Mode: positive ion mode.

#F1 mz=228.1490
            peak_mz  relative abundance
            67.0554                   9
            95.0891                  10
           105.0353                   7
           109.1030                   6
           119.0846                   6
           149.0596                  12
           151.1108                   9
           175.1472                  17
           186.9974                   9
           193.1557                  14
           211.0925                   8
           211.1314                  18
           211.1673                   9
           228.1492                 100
Ion formula probably C14H18N3+. This spectrum alone may not be enough to confirm it. It comes off at 0.5 min.

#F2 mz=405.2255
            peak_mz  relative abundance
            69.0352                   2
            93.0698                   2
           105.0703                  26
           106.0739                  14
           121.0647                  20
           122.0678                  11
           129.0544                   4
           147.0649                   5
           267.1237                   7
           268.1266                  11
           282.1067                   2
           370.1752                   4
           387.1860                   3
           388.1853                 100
Small ions: 105.0703 C8H9+. Tentative formulas, best first: C18H33N2O8+ (80% of fragment height). It comes off at 0.5 min.

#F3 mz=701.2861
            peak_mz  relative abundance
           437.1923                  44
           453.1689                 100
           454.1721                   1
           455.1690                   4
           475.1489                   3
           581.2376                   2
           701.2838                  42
Unassigned. It comes off at 0.6 min.

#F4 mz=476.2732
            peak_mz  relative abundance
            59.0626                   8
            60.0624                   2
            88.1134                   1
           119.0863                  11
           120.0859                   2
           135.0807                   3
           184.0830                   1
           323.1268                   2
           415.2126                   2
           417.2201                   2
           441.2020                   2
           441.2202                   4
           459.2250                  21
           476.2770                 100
Small ions: 119.0863 C9H11+, 88.1134 C5H14N+. It comes off at 0.6 min.

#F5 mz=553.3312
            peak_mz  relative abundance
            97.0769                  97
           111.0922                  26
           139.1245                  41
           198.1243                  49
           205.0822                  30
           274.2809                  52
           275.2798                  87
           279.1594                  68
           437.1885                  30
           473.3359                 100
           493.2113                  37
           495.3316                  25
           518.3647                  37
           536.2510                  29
Small ions: 139.1245 C8H15N2+, 111.0922 C6H11N2+, 97.0769 C5H9N2+. It comes off at 1.0 min.

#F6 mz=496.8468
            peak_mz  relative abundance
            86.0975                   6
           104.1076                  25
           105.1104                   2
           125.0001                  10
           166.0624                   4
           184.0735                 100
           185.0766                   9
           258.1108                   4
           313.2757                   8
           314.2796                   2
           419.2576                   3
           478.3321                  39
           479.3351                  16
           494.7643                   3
Small ions: 104.1076 C5H14NO+, 86.0975 C5H12N+. It comes off at 1.7 min.

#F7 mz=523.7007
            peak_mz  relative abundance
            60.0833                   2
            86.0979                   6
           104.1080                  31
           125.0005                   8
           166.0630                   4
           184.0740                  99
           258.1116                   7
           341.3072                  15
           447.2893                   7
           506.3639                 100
Small ions: 104.1080 C5H14NO+, 86.0979 C5H12N+. It comes off at 2.4 min.

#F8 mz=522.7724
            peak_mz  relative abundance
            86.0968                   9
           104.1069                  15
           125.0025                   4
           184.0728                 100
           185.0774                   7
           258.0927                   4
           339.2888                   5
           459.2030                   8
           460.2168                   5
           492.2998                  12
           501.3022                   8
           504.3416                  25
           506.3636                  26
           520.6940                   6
Small ions: 104.1069 C5H14NO+, 86.0968 C5H12N+. It comes off at 2.4 min.

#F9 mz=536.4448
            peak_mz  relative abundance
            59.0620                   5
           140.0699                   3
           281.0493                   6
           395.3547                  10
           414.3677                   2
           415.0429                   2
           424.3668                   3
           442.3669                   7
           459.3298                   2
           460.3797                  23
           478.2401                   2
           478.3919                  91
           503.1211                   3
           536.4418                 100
Tentative formulas, best first: C31H58N3O4+ (74% of fragment height). It comes off at 3.4 min.

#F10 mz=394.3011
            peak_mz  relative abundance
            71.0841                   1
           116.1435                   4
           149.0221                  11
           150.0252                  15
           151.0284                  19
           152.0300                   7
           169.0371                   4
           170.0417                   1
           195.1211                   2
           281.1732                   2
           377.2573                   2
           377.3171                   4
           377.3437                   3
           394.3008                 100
Small ions: 116.1435 C7H18N+, 71.0841 C5H11+. It comes off at 3.6 min.

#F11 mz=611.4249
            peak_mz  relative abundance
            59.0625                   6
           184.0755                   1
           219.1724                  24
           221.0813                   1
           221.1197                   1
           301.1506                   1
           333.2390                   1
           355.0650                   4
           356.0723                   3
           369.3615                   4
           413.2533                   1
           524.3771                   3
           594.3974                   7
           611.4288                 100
Neutral losses: NH3 to 594.3974. Tentative formulas, best first: C33H59N2O8+ (69% of fragment height). It comes off at 3.7 min.

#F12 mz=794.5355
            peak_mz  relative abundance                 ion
           184.0718                   1
           611.4702                  12
           699.2747                   1
           735.4575                  21 C39H69NaO9P+ loss of C3H9N
           794.5363                 100 C42H78NNaO9P+ precursor
Probably PC 34:3;O, C42H78NO9P, as [M+Na]+. Confidence 0.82. It comes off at 4.5 min.

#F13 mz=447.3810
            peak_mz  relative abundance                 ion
           163.0691                   3
           177.0893                   9
           181.0484                   4
           205.1227                   3
           343.0072                   5
           385.3628                   2
           386.3692                   2
           387.3565                  11 C25H48NaO+ loss of C2H4O2
           387.3712                   6
           387.3803                   3 C24H51O3+ loss of C3HNa
           411.3578                   7
           412.3771                   3
           429.3720                  48 C27H50NaO2+ loss of H2O
           447.3835                 100 C27H52NaO3+ precursor
Ion formula probably C27H52NaO3+. Another ion of the same compound would help confirm this. Confidence 0.53. It comes off at 4.7 min.

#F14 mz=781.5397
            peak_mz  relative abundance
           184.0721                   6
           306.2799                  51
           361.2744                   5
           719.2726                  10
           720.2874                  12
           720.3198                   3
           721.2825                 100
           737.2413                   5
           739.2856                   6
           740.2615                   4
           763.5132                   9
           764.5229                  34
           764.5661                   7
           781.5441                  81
Ion formula probably C44H78O9P+. Another ion of the same compound would help confirm this. Much of the strong signal is not assigned to this ion. It comes off at 4.8 min.

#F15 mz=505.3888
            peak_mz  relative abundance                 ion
           137.0604                   3           C8H9O2+
           165.0921                   3         C10H13O2+
           305.2440                   2
           319.2338                   3
           385.3423                   3
           403.3582                  21 C27H47O2+ loss of C4H6O3
           417.3774                  16
           427.3581                  10 C29H47O2+ loss of C2H6O3
           432.2723                   2
           445.3694                  44 C29H49O3+ loss of C2H4O2
           487.3730                   3
           488.3163                   3
           488.3406                   5
           505.3878                 100 C31H53O5+ precursor
Ion formula probably C31H53O5+. Another ion of the same compound would help confirm this. Confidence 0.60. It comes off at 5.0 min.

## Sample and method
Organism: Mus musculus
Study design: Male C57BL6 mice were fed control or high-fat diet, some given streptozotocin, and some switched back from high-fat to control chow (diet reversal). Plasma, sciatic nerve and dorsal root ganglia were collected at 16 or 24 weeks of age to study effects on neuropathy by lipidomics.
Material: plasma
Treatment: high-fat diet
Strain: C57BL/6
Time: 24 weeks of age
Study: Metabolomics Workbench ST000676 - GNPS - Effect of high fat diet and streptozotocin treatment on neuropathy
